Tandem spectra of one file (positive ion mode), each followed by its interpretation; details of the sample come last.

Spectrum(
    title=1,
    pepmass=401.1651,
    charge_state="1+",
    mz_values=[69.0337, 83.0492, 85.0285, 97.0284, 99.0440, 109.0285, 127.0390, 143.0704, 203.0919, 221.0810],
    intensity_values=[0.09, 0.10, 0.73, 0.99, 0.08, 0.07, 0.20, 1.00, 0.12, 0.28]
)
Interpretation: C15H29O12+; most likely C15H28O12 as [M+H]+. No structure assigned. Estimated probability 0.89. tR 0.3 min.
Assigned peaks: m/z 69.0337 C4H5O+; m/z 83.0492 C5H7O+; m/z 85.0285 C4H5O2+; m/z 97.0284 C5H5O2+; m/z 99.0440 C5H7O2+; m/z 109.0285 C6H5O2+; m/z 127.0390 C6H7O3+; m/z 143.0704 C7H11O3+; m/z 203.0919 C9H15O5+; m/z 221.0810 C12H13O4+

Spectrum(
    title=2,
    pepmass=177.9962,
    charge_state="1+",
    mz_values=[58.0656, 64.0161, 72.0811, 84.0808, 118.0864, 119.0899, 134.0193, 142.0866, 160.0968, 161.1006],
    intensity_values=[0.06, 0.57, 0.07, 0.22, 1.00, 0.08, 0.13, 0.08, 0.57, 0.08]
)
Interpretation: No confident formula. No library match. tR 0.2 min.

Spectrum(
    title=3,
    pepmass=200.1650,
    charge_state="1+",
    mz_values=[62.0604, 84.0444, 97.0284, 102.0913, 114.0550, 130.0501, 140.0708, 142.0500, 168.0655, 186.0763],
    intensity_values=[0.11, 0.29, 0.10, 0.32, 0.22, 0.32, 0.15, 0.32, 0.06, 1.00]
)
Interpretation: By mass alone: 114.0550 C5H8NO2+, 102.0913 C5H12NO+, 84.0444 C4H6NO+, 62.0604 C2H8NO+. No confident formula. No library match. tR 0.3 min.

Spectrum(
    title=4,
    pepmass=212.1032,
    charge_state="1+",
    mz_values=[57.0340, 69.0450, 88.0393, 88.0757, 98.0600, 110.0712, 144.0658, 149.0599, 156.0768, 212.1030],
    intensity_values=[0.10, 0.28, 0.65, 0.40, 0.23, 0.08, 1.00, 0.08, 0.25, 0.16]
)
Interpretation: C9H14N3O3+; most likely C9H13N3O3 as [M+H]+. No structure assigned. Estimated probability 0.84. tR 1.0 min.
Assigned peaks: m/z 57.0340 C3H5O+; m/z 69.0450 C3H5N2+; m/z 88.0393 C3H6NO2+; m/z 88.0757 C4H10NO+; m/z 98.0600 C5H8NO+; m/z 110.0712 C5H8N3+; m/z 144.0658 C6H10NO3+ (loss of C3H4N2); m/z 156.0768 C6H10N3O2+ (loss of C3H4O); m/z 212.1030 C9H14N3O3+ precursor

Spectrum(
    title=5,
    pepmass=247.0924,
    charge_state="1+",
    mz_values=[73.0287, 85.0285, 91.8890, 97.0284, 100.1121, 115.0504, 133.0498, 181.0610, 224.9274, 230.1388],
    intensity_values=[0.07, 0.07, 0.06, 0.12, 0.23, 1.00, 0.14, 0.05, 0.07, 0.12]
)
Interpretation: [M+H]+ of C9H14N2O6, probably 5,6-Dihydrouridine, O=C1CCN(C2OC(CO)C(O)C2O)C(=O)N1. Estimated probability 0.75. tR 0.4 min.
Assigned peaks: m/z 73.0287 C3H5O2+; m/z 85.0285 C4H5O2+; m/z 97.0284 C5H5O2+; m/z 100.1121 C6H14N+; m/z 115.0504 C4H7N2O2+ (piece *N1CCC(=O)NC1=O); m/z 133.0498 C5H9O4+ (piece *C1OC(CO)C(O)C1O); m/z 181.0610 C8H9N2O3+ (loss of CH6O3)
Chance of each structure for C9H14N2O6 [M+H]+: 5,6-Dihydrouridine, O=C1CCN(C2OC(CO)C(O)C2O)C(=O)N1, p=0.75; O=C1CN(C2OC(CO)C(O)C2O)C(=O)CN1, p=0.05; O=C1CCNC(=O)N1C1OC(CO)C(O)C1O, p=0.03; something else, p=0.17

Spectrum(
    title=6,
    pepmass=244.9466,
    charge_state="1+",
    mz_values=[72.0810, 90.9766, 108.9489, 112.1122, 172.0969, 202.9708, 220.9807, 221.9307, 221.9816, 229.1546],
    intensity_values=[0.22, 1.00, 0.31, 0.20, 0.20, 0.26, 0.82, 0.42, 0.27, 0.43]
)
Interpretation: Reads as inorganic or metal-containing ion. This scan alone may not settle the call. Estimated probability 0.78. tR 0.2 min.

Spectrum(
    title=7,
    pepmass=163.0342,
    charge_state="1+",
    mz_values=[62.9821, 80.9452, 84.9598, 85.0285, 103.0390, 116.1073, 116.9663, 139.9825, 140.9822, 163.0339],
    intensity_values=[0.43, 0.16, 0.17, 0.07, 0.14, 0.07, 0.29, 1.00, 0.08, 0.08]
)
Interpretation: Reads as inorganic or metal-containing ion. Estimated probability 0.80. tR 0.5 min.

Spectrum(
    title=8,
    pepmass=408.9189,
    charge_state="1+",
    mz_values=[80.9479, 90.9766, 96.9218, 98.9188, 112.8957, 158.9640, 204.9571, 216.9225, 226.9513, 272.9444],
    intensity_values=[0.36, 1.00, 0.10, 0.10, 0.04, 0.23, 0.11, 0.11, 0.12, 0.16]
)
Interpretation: Reads as inorganic or metal-containing ion. Estimated probability 0.80. tR 0.2 min.

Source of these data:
Source: Homo sapiens
Mass spectrometer: Q Exactive
Sample: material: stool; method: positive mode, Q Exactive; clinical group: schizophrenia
Title: Schizophrenia and aging study
Keywords: Metabolomics, Stool, LC/MS
